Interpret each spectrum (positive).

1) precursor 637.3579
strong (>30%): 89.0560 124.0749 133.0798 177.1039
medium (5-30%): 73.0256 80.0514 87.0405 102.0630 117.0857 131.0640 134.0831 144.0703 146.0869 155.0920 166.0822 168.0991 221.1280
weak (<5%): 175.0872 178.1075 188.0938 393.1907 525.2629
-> Best ion formula, uncertain: C32H54NaO11+. This ion alone may not settle the call. Much of the strong signal is not assigned to this ion. RT 5.2 min.

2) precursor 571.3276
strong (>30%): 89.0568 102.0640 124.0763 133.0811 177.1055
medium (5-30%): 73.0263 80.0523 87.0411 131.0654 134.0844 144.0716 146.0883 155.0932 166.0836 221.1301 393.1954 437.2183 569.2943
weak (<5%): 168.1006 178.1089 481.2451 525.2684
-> Best ion formula, uncertain: C32H44N4NaO4+. This ion alone may not settle the call. RT 5.1 min.

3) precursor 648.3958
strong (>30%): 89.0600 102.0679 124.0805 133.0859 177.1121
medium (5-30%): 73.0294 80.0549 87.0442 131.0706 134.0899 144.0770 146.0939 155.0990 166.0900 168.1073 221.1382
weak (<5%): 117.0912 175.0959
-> By mass alone: 89.0600 C4H9O2+, 87.0442 C4H7O2+, 73.0294 C3H5O2+. No confident formula. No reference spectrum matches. RT 5.3 min.

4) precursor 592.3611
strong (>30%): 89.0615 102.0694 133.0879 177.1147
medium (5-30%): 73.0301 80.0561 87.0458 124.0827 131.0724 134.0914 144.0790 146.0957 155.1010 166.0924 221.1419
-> By mass alone: 89.0615 C4H9O2+, 87.0458 C4H7O2+, 73.0301 C3H5O2+. No confident formula. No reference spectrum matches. RT 4.9 min.

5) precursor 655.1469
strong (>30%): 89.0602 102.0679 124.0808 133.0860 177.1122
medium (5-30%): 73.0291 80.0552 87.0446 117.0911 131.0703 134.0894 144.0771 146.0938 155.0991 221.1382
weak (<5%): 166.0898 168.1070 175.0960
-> By mass alone: 89.0602 C4H9O2+, 87.0446 C4H7O2+, 73.0291 C3H5O2+. No confident formula. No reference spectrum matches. RT 5.2 min.

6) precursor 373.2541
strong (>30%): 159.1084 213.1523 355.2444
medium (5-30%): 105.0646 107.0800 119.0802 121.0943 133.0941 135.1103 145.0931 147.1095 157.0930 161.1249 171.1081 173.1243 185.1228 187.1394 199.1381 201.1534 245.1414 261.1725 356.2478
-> Precursor loses H2O to 355.2444. By mass alone: 119.0802 C4H11N2O2+, 107.0800 C3H11N2O2+, 105.0646 C3H9N2O2+. No confident formula. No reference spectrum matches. RT 5.1 min.

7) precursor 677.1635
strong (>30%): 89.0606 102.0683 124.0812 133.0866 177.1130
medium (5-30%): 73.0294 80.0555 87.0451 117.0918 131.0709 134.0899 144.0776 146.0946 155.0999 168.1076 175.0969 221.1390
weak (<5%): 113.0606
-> By mass alone: 89.0606 C4H9O2+, 87.0451 C4H7O2+, 73.0294 C3H5O2+. No confident formula. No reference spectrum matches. RT 5.3 min.

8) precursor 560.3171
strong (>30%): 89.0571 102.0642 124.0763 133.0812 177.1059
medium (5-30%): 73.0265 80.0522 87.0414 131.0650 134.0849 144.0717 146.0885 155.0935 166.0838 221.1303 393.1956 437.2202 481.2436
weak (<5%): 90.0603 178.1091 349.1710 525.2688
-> Best ion formula, uncertain: C29H47NNaO8+. This ion alone may not settle the call. Much of the strong signal is not assigned to this ion. RT 5.1 min.

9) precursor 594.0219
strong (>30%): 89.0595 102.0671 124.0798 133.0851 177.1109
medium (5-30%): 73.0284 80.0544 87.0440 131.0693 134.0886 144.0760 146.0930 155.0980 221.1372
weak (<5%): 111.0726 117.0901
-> By mass alone: 89.0595 C4H9O2+, 87.0440 C4H7O2+, 73.0284 C3H5O2+. No confident formula. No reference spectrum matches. RT 5.0 min.

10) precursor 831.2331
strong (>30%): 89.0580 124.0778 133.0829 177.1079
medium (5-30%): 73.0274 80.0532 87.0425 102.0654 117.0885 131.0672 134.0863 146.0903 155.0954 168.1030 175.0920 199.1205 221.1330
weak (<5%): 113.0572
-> By mass alone: 87.0425 C4H7O2+, 73.0274 C3H5O2+. No confident formula. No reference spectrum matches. RT 5.4 min.

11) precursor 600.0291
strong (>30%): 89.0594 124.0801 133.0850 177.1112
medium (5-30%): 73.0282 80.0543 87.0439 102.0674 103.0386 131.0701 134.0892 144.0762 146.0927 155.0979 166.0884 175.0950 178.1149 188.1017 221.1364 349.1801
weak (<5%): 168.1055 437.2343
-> By mass alone: 103.0386 C4H7O3+, 89.0594 C4H9O2+, 87.0439 C4H7O2+, 73.0282 C3H5O2+. No confident formula. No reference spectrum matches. RT 5.0 min.

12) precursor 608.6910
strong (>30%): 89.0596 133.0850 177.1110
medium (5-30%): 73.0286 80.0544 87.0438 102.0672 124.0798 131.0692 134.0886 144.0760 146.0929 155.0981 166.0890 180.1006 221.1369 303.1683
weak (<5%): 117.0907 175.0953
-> By mass alone: 89.0596 C4H9O2+, 87.0438 C4H7O2+, 73.0286 C3H5O2+. No confident formula. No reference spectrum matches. RT 5.0 min.

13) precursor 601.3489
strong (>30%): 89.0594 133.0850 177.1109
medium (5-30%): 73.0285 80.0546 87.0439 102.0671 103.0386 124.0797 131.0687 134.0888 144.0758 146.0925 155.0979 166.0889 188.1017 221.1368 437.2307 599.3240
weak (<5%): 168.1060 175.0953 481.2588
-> By mass alone: 103.0386 C4H7O3+, 89.0594 C4H9O2+, 87.0439 C4H7O2+, 73.0285 C3H5O2+. No confident formula. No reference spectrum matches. RT 5.0 min.

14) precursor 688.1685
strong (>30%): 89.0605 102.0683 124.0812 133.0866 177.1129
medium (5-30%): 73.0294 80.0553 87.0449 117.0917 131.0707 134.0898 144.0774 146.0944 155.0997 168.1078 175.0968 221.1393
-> By mass alone: 89.0605 C4H9O2+, 87.0449 C4H7O2+, 73.0294 C3H5O2+. No confident formula. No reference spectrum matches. RT 5.3 min.

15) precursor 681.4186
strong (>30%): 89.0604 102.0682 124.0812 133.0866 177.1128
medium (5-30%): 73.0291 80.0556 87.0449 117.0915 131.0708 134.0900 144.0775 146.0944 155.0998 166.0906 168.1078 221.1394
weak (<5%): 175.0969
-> By mass alone: 89.0604 C4H9O2+, 87.0449 C4H7O2+, 73.0291 C3H5O2+. No confident formula. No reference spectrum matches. RT 5.3 min.

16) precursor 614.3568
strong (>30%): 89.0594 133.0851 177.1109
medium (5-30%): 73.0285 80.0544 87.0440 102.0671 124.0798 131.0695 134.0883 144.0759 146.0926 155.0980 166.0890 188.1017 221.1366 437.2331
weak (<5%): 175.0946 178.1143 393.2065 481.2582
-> By mass alone: 89.0594 C4H9O2+, 87.0440 C4H7O2+, 73.0285 C3H5O2+. No confident formula. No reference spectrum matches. RT 5.0 min.

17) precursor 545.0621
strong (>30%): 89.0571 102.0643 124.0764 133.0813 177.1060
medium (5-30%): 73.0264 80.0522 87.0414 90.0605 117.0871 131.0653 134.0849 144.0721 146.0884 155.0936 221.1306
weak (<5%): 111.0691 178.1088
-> No confident formula. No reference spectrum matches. RT 5.1 min.

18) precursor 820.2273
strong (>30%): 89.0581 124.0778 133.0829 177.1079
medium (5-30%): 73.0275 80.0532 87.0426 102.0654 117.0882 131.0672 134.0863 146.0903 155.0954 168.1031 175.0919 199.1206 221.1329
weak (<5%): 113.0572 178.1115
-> By mass alone: 87.0426 C4H7O2+, 73.0275 C3H5O2+. No confident formula. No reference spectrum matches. RT 5.4 min.

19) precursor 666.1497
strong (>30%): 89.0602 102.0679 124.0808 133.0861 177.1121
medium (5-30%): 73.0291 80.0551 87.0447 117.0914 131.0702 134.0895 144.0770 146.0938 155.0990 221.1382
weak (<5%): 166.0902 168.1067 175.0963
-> By mass alone: 89.0602 C4H9O2+, 87.0447 C4H7O2+, 73.0291 C3H5O2+. No confident formula. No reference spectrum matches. RT 5.3 min.

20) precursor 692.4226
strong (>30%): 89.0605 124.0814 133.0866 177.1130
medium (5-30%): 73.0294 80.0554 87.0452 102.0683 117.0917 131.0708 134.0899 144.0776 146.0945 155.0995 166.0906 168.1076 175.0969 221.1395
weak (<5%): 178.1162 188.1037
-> By mass alone: 89.0605 C4H9O2+, 87.0452 C4H7O2+, 73.0294 C3H5O2+. No confident formula. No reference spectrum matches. RT 5.3 min.

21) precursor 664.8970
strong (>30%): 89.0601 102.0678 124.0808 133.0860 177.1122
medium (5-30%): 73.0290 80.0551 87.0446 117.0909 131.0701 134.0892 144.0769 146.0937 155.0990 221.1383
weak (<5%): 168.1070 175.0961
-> By mass alone: 89.0601 C4H9O2+, 87.0446 C4H7O2+, 73.0290 C3H5O2+. No confident formula. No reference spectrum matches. RT 5.3 min.

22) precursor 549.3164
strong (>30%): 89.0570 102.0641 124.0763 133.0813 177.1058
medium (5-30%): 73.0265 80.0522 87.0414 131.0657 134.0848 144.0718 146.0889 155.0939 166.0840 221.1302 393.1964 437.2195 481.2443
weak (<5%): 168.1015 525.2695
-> Best ion formula, uncertain: C23H49O14+. This scan alone may not settle the call. Much of the strong signal is not assigned to this ion. RT 5.1 min.

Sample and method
Species: Homo sapiens
Mass spectrometer: maXis
Study design: Untargeted LC-MS/MS of human fecal swab extracts to test swab collection and wash extraction for a feeding study. Samples are fecal swabs, run with extraction blanks and standard mixes.
Sample: method: C18 RP-UHPLC, positive ESI, Bruker maXis Impact HD; extract: 90% ethanol, resuspended in 50% methanol; material: feces (swab extract)
Data set: feeding study
Tags: human, fecal, swab wash test
Repository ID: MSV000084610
